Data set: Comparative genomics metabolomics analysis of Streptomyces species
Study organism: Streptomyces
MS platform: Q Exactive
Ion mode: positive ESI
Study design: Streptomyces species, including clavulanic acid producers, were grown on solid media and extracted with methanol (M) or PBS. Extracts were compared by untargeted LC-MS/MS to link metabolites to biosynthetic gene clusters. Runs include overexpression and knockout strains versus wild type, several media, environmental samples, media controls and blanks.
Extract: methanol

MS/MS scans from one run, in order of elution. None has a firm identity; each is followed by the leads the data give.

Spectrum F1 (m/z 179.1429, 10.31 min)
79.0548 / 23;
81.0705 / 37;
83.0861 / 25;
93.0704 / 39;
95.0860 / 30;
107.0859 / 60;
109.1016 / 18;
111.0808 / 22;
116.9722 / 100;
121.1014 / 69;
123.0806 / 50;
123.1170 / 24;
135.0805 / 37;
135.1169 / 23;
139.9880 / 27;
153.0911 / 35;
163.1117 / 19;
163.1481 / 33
Losses from the precursor: C4H8 to 123.0806, C5H8 to 111.0808. Composition C12H19O+; not identified further.

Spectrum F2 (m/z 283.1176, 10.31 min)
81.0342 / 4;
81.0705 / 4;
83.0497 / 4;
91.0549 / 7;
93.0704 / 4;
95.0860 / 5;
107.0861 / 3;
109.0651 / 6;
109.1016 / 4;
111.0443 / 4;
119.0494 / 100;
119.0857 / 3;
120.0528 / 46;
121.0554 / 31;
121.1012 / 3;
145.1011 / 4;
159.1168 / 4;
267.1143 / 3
C14H19O6+; most likely C14H18O6 as [M+H]+. No structure assigned. Class: Benzene and substituted derivatives.

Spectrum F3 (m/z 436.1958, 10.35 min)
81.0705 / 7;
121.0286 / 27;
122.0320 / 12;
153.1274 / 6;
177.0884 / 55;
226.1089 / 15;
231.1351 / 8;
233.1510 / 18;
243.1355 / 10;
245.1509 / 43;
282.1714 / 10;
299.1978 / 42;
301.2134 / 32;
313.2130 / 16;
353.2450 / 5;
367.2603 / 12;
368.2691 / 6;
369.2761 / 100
Composition C22H30NO8+; not identified further. A better scan would help confirm this. Much of the strong signal is not assigned to this ion.

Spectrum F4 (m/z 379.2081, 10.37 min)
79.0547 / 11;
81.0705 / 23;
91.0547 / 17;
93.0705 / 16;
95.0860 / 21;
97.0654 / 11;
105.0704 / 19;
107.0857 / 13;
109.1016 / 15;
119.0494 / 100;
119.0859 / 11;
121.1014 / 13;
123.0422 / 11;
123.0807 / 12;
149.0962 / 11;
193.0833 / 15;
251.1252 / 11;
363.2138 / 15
By mass alone: 121.1014 C9H13+, 109.1016 C8H13+, 107.0857 C8H11+, 105.0704 C8H9+, 95.0860 C7H11+, 93.0705 C7H9+, 91.0547 C7H7+, 81.0705 C6H9+. Possible markers: 91.0547 (benzyl or tropylium). Candidate ion formulas, none certain: C17H35N2O3S2+ 0.25. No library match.

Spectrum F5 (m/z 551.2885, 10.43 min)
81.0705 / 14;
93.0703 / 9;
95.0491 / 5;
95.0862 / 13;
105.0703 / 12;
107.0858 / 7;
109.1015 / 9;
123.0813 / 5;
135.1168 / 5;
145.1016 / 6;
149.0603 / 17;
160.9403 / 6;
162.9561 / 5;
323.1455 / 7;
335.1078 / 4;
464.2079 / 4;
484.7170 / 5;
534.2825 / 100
By mass alone: 145.1016 C11H13+, 109.1015 C8H13+, 107.0858 C8H11+, 105.0703 C8H9+, 95.0862 C7H11+, 95.0491 C6H7O+, 93.0703 C7H9+, 81.0705 C6H9+. No confident formula. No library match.

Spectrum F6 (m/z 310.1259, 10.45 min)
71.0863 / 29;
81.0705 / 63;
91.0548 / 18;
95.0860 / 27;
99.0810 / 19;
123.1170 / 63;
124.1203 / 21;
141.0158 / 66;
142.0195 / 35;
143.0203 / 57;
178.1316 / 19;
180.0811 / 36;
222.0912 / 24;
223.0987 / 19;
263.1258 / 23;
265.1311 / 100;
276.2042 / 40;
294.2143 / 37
By mass alone: 123.1170 C9H15+, 99.0810 C6H11O+, 95.0860 C7H11+, 91.0548 C7H7+, 81.0705 C6H9+. Possible markers: 91.0548 (benzyl or tropylium). No confident formula. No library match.

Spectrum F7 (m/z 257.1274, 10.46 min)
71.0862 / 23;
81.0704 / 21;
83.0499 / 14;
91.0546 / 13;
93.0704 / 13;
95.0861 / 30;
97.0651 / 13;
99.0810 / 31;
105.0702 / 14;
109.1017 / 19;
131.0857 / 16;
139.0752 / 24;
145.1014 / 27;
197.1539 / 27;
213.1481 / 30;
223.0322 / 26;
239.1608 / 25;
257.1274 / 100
By mass alone: 145.1014 C11H13+, 131.0857 C10H11+, 109.1017 C8H13+, 105.0702 C8H9+, 99.0810 C6H11O+, 95.0861 C7H11+, 93.0704 C7H9+, 81.0704 C6H9+. No confident formula. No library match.

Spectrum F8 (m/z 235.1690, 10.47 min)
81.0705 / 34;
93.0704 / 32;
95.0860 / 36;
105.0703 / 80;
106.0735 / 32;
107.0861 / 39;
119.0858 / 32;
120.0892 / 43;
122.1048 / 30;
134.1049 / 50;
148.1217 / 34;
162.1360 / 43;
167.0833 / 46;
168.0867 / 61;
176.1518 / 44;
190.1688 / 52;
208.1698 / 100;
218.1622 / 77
By mass alone: 119.0858 C9H11+, 107.0861 C8H11+, 105.0703 C8H9+, 95.0860 C7H11+, 93.0704 C7H9+, 81.0705 C6H9+. No confident formula. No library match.

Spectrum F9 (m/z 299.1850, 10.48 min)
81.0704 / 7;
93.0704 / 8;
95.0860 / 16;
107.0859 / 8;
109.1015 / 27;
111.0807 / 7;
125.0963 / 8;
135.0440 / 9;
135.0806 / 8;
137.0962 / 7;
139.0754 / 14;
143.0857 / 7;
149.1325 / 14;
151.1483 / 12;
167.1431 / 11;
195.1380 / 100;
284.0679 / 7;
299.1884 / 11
Losses from the precursor: C5H8O4 to 167.1431. Tentative composition C16H27O5+. A better scan would help confirm this.

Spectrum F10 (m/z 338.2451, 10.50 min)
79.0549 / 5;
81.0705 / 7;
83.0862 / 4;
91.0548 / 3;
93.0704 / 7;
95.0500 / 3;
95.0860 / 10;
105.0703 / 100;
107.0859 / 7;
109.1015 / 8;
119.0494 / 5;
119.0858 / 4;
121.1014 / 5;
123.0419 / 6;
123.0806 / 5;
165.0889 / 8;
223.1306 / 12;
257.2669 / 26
By mass alone: 109.1015 C8H13+, 107.0859 C8H11+, 105.0703 C8H9+, 95.0860 C7H11+, 93.0704 C7H9+, 81.0705 C6H9+. No confident formula. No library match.

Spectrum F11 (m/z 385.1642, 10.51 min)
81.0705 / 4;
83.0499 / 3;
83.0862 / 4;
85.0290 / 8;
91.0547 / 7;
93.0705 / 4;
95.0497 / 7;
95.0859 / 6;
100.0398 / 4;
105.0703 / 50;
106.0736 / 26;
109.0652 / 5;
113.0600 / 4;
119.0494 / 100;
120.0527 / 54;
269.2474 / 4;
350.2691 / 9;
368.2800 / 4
C22H25O6+; most likely C22H24O6 as [M+H]+. No structure assigned.

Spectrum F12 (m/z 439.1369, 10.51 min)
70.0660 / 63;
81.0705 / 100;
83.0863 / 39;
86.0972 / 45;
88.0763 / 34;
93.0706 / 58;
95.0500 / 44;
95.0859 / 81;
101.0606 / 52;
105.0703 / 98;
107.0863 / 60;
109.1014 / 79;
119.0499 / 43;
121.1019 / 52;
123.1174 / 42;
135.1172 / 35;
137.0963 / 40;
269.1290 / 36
By mass alone: 137.0963 C9H13O+, 135.1172 C10H15+, 123.1174 C9H15+, 121.1019 C9H13+, 109.1014 C8H13+, 105.0703 C8H9+, 95.0859 C7H11+, 81.0705 C6H9+. No confident formula. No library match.

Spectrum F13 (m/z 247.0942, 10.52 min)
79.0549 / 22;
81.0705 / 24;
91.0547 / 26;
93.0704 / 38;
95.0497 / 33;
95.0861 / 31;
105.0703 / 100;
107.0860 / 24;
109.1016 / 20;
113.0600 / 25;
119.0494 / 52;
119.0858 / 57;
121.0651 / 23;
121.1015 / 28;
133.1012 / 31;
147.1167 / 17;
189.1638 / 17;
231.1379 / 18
Tentative composition C12H16NaO4+. This ion alone may not settle the call.

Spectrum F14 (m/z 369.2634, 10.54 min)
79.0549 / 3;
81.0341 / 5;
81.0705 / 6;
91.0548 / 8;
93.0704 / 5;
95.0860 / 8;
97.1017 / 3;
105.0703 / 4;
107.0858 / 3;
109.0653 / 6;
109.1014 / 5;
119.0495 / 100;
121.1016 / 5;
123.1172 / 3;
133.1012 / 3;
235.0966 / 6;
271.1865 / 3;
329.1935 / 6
Peaks explained: 119.0495 C8H7O+, 109.0653 C7H9O+, 95.0860 C7H11+, 91.0548 C7H7+. Tentative composition C21H37O5+.

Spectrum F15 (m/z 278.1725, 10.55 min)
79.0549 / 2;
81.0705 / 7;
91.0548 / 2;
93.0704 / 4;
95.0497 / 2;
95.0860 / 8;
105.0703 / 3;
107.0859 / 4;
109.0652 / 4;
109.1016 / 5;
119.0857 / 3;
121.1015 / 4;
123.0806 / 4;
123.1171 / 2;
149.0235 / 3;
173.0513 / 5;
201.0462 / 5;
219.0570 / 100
By mass alone: 95.0860 C7H11+, 81.0705 C6H9+. No confident formula. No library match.

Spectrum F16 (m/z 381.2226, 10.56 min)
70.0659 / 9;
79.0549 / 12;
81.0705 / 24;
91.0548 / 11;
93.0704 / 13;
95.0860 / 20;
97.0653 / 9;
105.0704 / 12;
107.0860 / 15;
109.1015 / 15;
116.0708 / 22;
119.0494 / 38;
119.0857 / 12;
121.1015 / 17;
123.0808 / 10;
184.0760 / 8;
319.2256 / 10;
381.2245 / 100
By mass alone: 121.1015 C9H13+, 119.0857 C9H11+, 116.0708 C5H10NO2+, 109.1015 C8H13+, 107.0860 C8H11+, 95.0860 C7H11+, 93.0704 C7H9+, 81.0705 C6H9+. Candidate ion formulas, none certain: C16H33N2O8+ 0.42. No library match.

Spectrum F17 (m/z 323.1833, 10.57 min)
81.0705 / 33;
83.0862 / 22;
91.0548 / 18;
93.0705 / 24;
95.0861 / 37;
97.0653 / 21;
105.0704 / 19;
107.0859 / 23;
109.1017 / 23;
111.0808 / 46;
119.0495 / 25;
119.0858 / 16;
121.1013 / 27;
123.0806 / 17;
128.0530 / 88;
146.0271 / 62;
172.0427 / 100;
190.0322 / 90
By mass alone: 121.1013 C9H13+, 111.0808 C7H11O+, 109.1017 C8H13+, 107.0859 C8H11+, 95.0861 C7H11+, 93.0705 C7H9+, 83.0862 C6H11+, 81.0705 C6H9+. No confident formula. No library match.

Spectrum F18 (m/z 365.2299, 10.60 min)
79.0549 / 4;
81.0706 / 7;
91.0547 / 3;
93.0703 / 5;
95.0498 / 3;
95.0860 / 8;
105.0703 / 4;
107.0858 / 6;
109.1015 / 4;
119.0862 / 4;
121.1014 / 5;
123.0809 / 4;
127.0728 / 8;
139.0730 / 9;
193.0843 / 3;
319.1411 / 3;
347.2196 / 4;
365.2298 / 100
Losses from the precursor: H2O to 347.2196. By mass alone: 123.0809 C8H11O+, 121.1014 C9H13+, 119.0862 C9H11+, 107.0858 C8H11+, 105.0703 C8H9+, 95.0860 C7H11+, 93.0703 C7H9+, 79.0549 C6H7+. Candidate ion formulas, none certain: C19H34NaO5+ 0.33. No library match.

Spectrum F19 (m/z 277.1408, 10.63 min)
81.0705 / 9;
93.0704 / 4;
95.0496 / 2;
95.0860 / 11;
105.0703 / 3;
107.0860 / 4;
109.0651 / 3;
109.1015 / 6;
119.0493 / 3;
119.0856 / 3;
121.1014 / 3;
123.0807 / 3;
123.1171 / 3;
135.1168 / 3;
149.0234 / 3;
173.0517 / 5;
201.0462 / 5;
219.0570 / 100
Composition C14H22NaO4+; not identified further. This ion alone may not settle the call. Much of the strong signal is not assigned to this ion.

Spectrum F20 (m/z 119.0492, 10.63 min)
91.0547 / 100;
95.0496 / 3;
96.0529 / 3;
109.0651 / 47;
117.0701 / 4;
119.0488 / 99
Losses from the precursor: CO to 91.0547. Composition C8H7O+; not identified further.
Ranked candidates: Phenylacetic acid, O=C(O)Cc1ccccc1 as [M+H-H2O]+ 0.30; 4-ethenylidenecyclohexa-2,5-dien-1-one, C=C=C1C=CC(=O)C=C1 as [M+H]+ 0.04; not listed 0.66

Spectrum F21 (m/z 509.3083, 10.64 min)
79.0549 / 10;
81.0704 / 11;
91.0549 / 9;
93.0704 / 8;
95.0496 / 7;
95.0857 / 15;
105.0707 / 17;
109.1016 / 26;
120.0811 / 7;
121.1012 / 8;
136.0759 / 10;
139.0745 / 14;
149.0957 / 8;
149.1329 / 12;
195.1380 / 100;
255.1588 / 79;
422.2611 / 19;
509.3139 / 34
The ion at 255.1588 would be the monomer if this is a proton-bound dimer. By mass alone: 149.1329 C11H17+, 136.0759 C8H10NO+, 121.1012 C9H13+, 109.1016 C8H13+, 95.0857 C7H11+, 91.0549 C7H7+, 81.0704 C6H9+, 79.0549 C6H7+. No confident formula. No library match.

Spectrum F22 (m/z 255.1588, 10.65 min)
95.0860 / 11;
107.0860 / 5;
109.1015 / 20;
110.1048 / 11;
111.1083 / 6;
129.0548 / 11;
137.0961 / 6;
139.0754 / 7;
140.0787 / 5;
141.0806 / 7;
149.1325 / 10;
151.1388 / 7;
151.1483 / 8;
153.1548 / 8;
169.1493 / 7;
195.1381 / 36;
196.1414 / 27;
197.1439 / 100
Losses from the precursor: C2H4O2 to 195.1381, C6H10O4 to 109.1015. Composition C14H23O4+; not identified further. A better scan would help confirm this. Much of the strong signal is not assigned to this ion.

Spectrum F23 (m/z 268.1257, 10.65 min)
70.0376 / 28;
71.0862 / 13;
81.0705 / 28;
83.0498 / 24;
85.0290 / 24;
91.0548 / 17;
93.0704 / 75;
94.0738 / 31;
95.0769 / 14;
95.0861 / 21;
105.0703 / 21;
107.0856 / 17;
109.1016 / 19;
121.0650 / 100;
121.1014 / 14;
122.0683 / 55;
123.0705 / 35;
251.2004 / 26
Losses from the precursor: C6H10O4 to 122.0683. C14H19O5+; most likely C14H18O5 as [M+H]+. No structure assigned. The selected precursor is its M+1 isotope peak.

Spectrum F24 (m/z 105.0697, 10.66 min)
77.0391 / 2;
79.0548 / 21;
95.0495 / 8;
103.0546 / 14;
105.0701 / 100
Composition C8H9+; not identified further.

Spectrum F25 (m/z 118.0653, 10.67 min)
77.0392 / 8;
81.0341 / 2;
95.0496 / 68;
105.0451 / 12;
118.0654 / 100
Tentative composition C8H8N+.
